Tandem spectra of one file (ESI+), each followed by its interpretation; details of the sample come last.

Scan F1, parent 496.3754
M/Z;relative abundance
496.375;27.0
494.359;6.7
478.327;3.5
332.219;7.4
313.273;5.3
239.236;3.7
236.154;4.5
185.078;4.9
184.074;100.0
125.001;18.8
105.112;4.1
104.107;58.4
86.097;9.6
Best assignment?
Probably LPC O-17:0, C25H54NO6P, as [M+H]+. Eluted at 7.1 min.
Fragment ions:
- m/z 86.097 C5H12N+
- m/z 104.107 C5H14NO+
- m/z 125.001 C2H6O4P+
- m/z 184.074 C5H15NO4P+
- m/z 313.273 C19H37O3+ (loss of C6H18NO3P)
- m/z 496.375 C25H55NO6P+ (precursor)

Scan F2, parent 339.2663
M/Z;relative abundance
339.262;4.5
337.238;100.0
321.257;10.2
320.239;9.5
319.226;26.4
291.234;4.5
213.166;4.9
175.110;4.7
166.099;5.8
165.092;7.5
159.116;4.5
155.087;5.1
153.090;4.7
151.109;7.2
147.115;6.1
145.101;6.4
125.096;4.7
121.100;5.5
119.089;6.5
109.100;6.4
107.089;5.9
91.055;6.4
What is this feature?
By mass alone: 165.092 C10H13O2+, 145.101 C11H13+, 91.055 C7H7+. Eluted at 6.3 min.

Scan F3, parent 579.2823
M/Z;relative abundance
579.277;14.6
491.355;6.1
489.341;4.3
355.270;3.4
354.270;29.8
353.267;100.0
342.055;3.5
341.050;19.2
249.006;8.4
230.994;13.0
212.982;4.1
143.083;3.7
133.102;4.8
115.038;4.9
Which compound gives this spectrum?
Probably SQMG 16:0, C25H48O11S, as [M+Na]+. Eluted at 7.1 min.
Fragment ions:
- m/z 115.038 C5H7O3+
- m/z 133.102 C10H13+
- m/z 230.994 C6H8NaO6S+
- m/z 353.267 C19H38NaO4+
- m/z 579.277 C25H48NaO11S+ (precursor)

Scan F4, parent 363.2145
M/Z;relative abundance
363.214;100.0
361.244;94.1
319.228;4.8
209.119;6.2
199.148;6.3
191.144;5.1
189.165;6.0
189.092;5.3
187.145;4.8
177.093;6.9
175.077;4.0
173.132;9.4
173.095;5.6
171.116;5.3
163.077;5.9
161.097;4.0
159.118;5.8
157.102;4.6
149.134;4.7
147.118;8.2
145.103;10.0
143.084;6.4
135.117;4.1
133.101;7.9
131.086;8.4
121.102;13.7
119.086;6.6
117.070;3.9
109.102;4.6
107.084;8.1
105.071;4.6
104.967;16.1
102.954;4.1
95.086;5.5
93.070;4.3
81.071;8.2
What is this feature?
By mass alone: 173.132 C13H17+, 147.118 C11H15+, 133.101 C10H13+, 131.086 C10H11+, 121.102 C9H13+, 119.086 C9H11+, 95.086 C7H11+. Eluted at 7.3 min.

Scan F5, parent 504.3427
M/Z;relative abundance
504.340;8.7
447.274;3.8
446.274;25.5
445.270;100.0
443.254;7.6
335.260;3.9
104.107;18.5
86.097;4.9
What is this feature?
A weak lead: LPC O-16:0, C24H52NO6P, [M+Na]+. Eluted at 6.8 min.
Fragment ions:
- m/z 86.097 C5H12N+
- m/z 104.107 C5H14NO+
- m/z 445.270 C21H43NaO6P+ (loss of C3H9N)
- m/z 504.340 C24H52NNaO6P+ (precursor)

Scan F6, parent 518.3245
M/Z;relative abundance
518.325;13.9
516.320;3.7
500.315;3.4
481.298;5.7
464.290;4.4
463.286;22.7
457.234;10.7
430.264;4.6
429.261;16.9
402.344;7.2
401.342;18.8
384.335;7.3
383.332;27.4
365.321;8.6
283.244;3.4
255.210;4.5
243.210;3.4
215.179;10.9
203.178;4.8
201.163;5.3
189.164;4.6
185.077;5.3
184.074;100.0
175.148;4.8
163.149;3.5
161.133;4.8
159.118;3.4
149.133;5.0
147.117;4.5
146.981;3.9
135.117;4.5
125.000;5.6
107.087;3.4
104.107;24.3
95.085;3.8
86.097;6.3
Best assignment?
C26H49NO7P+; most likely C26H48NO7P as [M+H]+. No structure assigned. Likely class: Glycerophospholipids. Eluted at 6.1 min.
Fragment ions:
- m/z 86.097 C5H12N+
- m/z 104.107 C5H14NO+
- m/z 125.000 C2H6O4P+
- m/z 135.117 C10H15+
- m/z 147.117 C11H15+
- m/z 149.133 C11H17+
- m/z 161.133 C12H17+
- m/z 175.148 C13H19+
- m/z 184.074 C5H15NO4P+
- m/z 189.164 C14H21+
- m/z 201.163 C15H21+
- m/z 215.179 C16H23+
- m/z 255.210 C19H27+
- m/z 463.286 C26H42NO4P+•

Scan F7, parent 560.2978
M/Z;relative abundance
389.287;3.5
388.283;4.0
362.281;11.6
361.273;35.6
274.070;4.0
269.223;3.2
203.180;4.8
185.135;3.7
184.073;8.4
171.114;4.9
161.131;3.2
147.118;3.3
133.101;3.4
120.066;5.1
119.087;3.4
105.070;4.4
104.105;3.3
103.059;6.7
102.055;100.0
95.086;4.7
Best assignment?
C27H47NO9P+; most likely C27H46NO9P as [M+H]+. No structure assigned. Eluted at 6.5 min.
Ranked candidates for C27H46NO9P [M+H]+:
- CCCCCC=CCC=CCC=CCC=CCCCC(=O)OC(CO)COP(=O)(O)OCCNCC(=O)O (in silico) (0.05)
- CCCCCC=CCC=CCC=CCC=CCCCC(=O)OC(CO)COP(=O)(O)OCC(N)C(=O)OC (in silico) (0.05)
- other (0.90)
Fragment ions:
- m/z 95.086 C7H11+
- m/z 102.055 C4H8NO2+
- m/z 105.070 C8H9+
- m/z 120.066 C4H10NO3+
- m/z 184.073 C5H15NO4P+
- m/z 203.180 C15H23+
- m/z 361.273 C23H37O3+ (loss of C4H10NO6P)
- m/z 362.281 C19H41NO3P+ (loss of C8H6O6)

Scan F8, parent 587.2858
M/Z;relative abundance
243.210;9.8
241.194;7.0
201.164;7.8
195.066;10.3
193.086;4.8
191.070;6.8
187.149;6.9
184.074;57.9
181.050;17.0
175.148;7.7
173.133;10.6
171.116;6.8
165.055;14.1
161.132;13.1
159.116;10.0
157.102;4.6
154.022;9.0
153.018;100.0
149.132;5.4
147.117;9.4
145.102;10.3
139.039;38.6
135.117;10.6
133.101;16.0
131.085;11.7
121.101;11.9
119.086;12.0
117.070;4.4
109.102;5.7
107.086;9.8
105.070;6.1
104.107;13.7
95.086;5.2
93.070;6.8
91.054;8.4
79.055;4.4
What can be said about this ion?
By mass alone: 173.133 C13H17+, 171.116 C13H15+, 161.132 C12H17+, 159.116 C12H15+, 147.117 C11H15+, 145.102 C11H13+, 135.117 C10H15+, 133.101 C10H13+, 131.085 C10H11+, 121.101 C9H13+, 119.086 C9H11+, 109.102 C8H13+, 107.086 C8H11+, 105.070 C8H9+, 104.107 C5H14NO+, 95.086 C7H11+, 93.070 C7H9+, 91.054 C7H7+. Eluted at 6.9 min.

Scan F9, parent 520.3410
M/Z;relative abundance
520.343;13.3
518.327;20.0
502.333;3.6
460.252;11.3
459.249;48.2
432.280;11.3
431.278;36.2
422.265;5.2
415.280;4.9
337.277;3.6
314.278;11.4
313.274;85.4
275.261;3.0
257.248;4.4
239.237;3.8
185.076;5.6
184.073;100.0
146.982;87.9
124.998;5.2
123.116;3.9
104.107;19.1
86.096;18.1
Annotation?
A weak lead: LPC 18:2, C26H50NO7P, [M+H]+. Eluted at 6.4 min.
Fragment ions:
- m/z 86.096 C5H12N+
- m/z 104.107 C5H14NO+
- m/z 184.073 C5H15NO4P+
- m/z 257.248 C16H33O2+
- m/z 313.274 C19H37O3+
- m/z 422.265 C20H41NO6P+ (loss of C6H10O)
- m/z 520.343 C26H51NO7P+ (precursor)

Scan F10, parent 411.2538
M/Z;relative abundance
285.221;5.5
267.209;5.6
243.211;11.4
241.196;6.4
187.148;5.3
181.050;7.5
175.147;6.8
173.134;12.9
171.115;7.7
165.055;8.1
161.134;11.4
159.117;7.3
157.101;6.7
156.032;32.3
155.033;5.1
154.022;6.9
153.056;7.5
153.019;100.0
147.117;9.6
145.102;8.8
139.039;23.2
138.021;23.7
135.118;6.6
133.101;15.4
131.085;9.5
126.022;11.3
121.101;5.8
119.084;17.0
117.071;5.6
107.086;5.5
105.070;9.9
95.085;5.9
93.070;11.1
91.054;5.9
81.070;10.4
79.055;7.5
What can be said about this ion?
[M+H]+ of C26H34O4; a weak lead is CCC=CCC=CCC=CCC=CCC=CCCCC(=O)c1c(O)cc(O)cc1O or something close to it. Eluted at 6.9 min.
Ranked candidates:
- CCC=CCC=CCC=CCC=CCC=CCCCC(=O)c1c(O)cc(O)cc1O as [M+H]+ (0.47)
- CCCC(O)CC=CCC=CCC=CCC=CCCCC(=O)c1c(O)cc(O)cc1O as [M+H-H2O]+ (0.03)
- other (0.50)
Fragment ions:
- m/z 79.055 C6H7+
- m/z 81.070 C6H9+
- m/z 91.054 C7H7+
- m/z 93.070 C7H9+
- m/z 95.085 C7H11+
- m/z 105.070 C8H9+
- m/z 107.086 C8H11+
- m/z 117.071 C9H9+
- m/z 121.101 C9H13+
- m/z 131.085 C10H11+
- m/z 133.101 C10H13+
- m/z 135.118 C10H15+
- m/z 139.039 C7H7O3+
- m/z 145.102 C11H13+
- m/z 147.117 C11H15+
- m/z 153.019 C7H5O4+
- m/z 157.101 C12H13+
- m/z 159.117 C12H15+
- m/z 165.055 C9H9O3+
- m/z 181.050 C9H9O4+
- m/z 187.148 C14H19+
- m/z 241.196 C18H25+ (loss of C8H10O4)
- m/z 243.211 C18H27+ (loss of C8H8O4)
- m/z 285.221 C20H29O+ (loss of C6H6O3)

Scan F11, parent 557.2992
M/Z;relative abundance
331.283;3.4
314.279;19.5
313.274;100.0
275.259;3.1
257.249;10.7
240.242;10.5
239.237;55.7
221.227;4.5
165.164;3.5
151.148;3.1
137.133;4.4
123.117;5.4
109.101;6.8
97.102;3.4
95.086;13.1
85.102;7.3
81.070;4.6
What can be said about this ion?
A weak lead: SQMG 16:0, C25H48O11S, [M+H]+. Eluted at 7.1 min.
Fragment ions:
- m/z 81.070 C6H9+
- m/z 85.102 C6H13+
- m/z 95.086 C7H11+
- m/z 109.101 C8H13+
- m/z 123.117 C9H15+
- m/z 137.133 C10H17+
- m/z 221.227 C16H29+
- m/z 239.237 C16H31O+
- m/z 257.249 C16H33O2+
- m/z 313.274 C19H37O3+

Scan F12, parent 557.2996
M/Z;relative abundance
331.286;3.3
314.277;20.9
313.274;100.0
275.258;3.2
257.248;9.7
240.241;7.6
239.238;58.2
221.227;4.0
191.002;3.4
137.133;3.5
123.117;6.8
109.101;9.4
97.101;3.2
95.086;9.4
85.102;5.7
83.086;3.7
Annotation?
A weak lead: SQMG 16:0, C25H48O11S, [M+H]+. Eluted at 7.2 min.
Fragment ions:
- m/z 85.102 C6H13+
- m/z 95.086 C7H11+
- m/z 109.101 C8H13+
- m/z 123.117 C9H15+
- m/z 221.227 C16H29+
- m/z 239.238 C16H31O+
- m/z 257.248 C16H33O2+
- m/z 313.274 C19H37O3+

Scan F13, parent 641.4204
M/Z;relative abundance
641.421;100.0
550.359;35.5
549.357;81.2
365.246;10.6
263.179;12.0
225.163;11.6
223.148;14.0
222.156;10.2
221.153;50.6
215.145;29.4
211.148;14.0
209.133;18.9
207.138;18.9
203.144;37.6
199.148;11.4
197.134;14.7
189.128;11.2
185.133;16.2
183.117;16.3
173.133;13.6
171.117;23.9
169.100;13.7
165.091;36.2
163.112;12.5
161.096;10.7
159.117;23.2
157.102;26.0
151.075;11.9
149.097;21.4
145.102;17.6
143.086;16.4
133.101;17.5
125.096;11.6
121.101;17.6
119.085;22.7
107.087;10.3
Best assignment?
Formula candidates: C42H57O5+ (score 0.58, explains 90%). If right, neutral C42H56O5, [M+H]+. Under C42H57O5+: main product ions: 549.357 C35H49O5+, 263.179 C20H23+, 225.163 C17H21+, 223.148 C17H19+, 221.153 C14H21O2+, 211.148 C16H19+, 209.133 C16H17+, 207.138 C13H19O2+, 203.144 C14H19O+, 199.148 C15H19+, 197.134 C15H17+, 189.128 C13H17O+, 185.133 C14H17+, 183.117 C14H15+, 173.133 C13H17+, 171.117 C13H15+, 165.091 C10H13O2+, 163.112 C11H15O+, 161.096 C11H13O+, 159.117 C12H15+, 157.102 C12H13+, 151.075 C9H11O2+, 149.097 C10H13O+, 145.102 C11H13+, 143.086 C11H11+, 133.101 C10H13+, 125.096 C8H13O+, 121.101 C9H13+, 119.085 C9H11+. Eluted at 6.7 min.

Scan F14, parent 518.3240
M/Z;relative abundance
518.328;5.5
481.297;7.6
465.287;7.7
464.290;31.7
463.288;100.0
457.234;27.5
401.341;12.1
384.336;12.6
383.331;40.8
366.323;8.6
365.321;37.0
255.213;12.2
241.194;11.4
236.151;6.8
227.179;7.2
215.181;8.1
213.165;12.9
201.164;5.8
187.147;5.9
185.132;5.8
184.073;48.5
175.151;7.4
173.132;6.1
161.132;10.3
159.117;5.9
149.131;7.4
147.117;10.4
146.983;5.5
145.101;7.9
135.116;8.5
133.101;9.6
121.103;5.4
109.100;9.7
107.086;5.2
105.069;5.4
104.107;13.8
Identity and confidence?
Ion formula probably C26H49NO7P+. Eluted at 6.1 min.
Fragment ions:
- m/z 104.107 C5H14NO+
- m/z 105.069 C8H9+
- m/z 107.086 C8H11+
- m/z 109.100 C8H13+
- m/z 133.101 C10H13+
- m/z 135.116 C10H15+
- m/z 145.101 C11H13+
- m/z 147.117 C11H15+
- m/z 159.117 C12H15+
- m/z 173.132 C13H17+
- m/z 184.073 C5H15NO4P+
- m/z 185.132 C14H17+
- m/z 201.164 C15H21+
- m/z 213.165 C16H21+
- m/z 215.181 C16H23+
- m/z 227.179 C17H23+
- m/z 463.288 C26H42NO4P+•
- m/z 518.328 C26H49NO7P+ (precursor)

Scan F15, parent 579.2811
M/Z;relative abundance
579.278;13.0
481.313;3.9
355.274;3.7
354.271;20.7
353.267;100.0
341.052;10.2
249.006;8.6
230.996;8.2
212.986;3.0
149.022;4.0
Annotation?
Probably SQMG 16:0, C25H48O11S, as [M+Na]+. Eluted at 7.1 min.
Fragment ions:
- m/z 230.996 C8H7O6S+
- m/z 249.006 C8H9O7S+
- m/z 341.052 C9H18NaO10S+
- m/z 579.278 C25H48NaO11S+ (precursor)

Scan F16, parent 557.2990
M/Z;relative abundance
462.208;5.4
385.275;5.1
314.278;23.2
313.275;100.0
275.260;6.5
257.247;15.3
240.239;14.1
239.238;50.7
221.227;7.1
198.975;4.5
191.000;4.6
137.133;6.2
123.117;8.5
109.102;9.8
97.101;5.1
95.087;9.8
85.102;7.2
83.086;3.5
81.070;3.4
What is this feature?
A weak lead: SQMG 16:0, C25H48O11S, [M+H]+. Eluted at 7.1 min.
Fragment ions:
- m/z 85.102 C6H13+
- m/z 95.087 C7H11+
- m/z 97.101 C7H13+
- m/z 109.102 C8H13+
- m/z 123.117 C9H15+
- m/z 137.133 C10H17+
- m/z 191.000 C6H7O5S+
- m/z 221.227 C16H29+
- m/z 239.238 C16H31O+
- m/z 257.247 C16H33O2+
- m/z 275.260 C16H35O3+
- m/z 313.275 C19H37O3+

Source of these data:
Species: Kyphosus
Acquired on: maXis
Run details: material: gut digesta; gut section: midgut 2; extract: 50% MeOH/H2O; method: polar C18, ESI positive, DDA, maXis HD
Project: Fishgut Samples from Kona June 2019
Keywords: fish, gut, GI tract, pyloric caecum, stomach
